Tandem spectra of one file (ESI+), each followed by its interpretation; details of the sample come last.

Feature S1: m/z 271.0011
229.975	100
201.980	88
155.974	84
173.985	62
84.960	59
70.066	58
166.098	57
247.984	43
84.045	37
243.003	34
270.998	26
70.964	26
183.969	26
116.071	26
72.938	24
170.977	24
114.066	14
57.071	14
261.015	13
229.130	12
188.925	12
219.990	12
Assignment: Likely inorganic or metal-containing ion. Estimated probability 0.65. RT = 28 s

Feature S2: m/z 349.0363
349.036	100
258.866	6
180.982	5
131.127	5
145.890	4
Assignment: Likely inorganic or metal-containing ion. Estimated probability 0.65. RT = 252 s

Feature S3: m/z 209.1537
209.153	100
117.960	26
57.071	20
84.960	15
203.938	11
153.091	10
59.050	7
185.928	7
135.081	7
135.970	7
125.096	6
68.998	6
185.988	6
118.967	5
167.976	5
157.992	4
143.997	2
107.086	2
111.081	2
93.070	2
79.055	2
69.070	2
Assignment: Tentative composition C13H21O2+. RT = 287 s

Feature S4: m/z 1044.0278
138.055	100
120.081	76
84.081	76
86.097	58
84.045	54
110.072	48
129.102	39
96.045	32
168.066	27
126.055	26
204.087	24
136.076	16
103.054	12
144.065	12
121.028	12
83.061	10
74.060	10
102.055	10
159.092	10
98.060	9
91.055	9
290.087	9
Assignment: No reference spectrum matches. No formula scored well. Fragments with one fitting formula: 168.066 C8H10NO3+, 159.092 C10H11N2+, 144.065 C6H10NO3+, 138.055 C7H8NO2+, 136.076 C8H10NO+, 120.081 C8H10N+, 110.072 C5H8N3+, 103.054 C8H7+, 102.055 C4H8NO2+, 98.060 C5H8NO+, 96.045 C5H6NO+, 91.055 C7H7+, 86.097 C5H12N+, 84.081 C5H10N+, 84.045 C4H6NO+, 83.061 C4H7N2+, 74.060 C3H8NO+. RT = 307 s

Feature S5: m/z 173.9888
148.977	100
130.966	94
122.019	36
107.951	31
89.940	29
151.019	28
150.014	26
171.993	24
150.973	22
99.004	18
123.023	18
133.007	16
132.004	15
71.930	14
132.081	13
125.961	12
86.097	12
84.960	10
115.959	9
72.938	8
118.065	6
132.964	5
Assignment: Likely inorganic or metal-containing ion. Estimated probability 0.80. RT = 335 s

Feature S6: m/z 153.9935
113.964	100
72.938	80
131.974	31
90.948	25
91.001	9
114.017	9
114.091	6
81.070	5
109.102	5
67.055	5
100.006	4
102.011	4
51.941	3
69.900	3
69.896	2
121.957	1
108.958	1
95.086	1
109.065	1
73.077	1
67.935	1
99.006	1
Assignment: Likely iron adduct ion: FeC3H6N4+. Estimated probability 0.88. RT = 451 s

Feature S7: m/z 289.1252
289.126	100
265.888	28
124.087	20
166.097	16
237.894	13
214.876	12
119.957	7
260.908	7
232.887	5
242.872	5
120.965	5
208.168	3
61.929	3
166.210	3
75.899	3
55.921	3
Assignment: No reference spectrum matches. No formula scored well. Fragments with one fitting formula: 166.097 C8H12N3O+. RT = 531 s

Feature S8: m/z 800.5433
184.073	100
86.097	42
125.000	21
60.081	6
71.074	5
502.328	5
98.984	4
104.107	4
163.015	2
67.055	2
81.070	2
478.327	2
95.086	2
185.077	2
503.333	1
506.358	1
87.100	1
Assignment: Likely formula C43H78NO10P ([M+H]+, ion C43H79NO10P+). Class: Glycerophospholipids. Estimated probability 0.75. RT = 562 s.
Peak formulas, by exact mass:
- 60.081: C3H10N+
- 86.097: C5H12N+
- 125.000: C2H6O4P+
- 184.073: C5H15NO4P+

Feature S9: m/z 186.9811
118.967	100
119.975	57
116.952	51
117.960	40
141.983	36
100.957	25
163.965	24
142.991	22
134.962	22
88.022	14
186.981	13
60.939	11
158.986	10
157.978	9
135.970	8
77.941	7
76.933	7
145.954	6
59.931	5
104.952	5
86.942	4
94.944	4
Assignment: Likely inorganic or metal-containing ion. Estimated probability 0.80. RT = 581 s

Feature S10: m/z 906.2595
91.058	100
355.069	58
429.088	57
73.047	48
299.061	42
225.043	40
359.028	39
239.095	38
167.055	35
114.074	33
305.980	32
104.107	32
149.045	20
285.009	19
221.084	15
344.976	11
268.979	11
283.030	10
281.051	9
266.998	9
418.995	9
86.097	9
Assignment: Likely siloxane background ion. Estimated probability 0.95. RT = 591 s

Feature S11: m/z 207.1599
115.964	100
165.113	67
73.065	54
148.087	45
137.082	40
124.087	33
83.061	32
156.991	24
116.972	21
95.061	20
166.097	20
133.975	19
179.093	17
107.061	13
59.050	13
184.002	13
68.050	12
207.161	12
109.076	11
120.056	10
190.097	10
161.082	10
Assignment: Tentative composition C10H23O4+. The call may need more than this one scan. Some main peaks are unassigned, so the spectrum may be mixed. RT = 614 s

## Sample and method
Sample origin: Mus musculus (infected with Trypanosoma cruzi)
Mass spectrometer: Q Exactive
Preparation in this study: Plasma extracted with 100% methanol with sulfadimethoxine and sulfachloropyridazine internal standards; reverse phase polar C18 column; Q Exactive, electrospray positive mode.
Method: polar C18, positive mode, Q Exactive
Extract: methanol (100%)
Material: blood plasma
Treatment: vehicle
Health: chronic Chagas disease
Latitude and longitude as deposited: 35.19 N, 97.44 W
Title: Carnitine Blood Plasma Acute and Chronic Stage - Positive Mode
Tags: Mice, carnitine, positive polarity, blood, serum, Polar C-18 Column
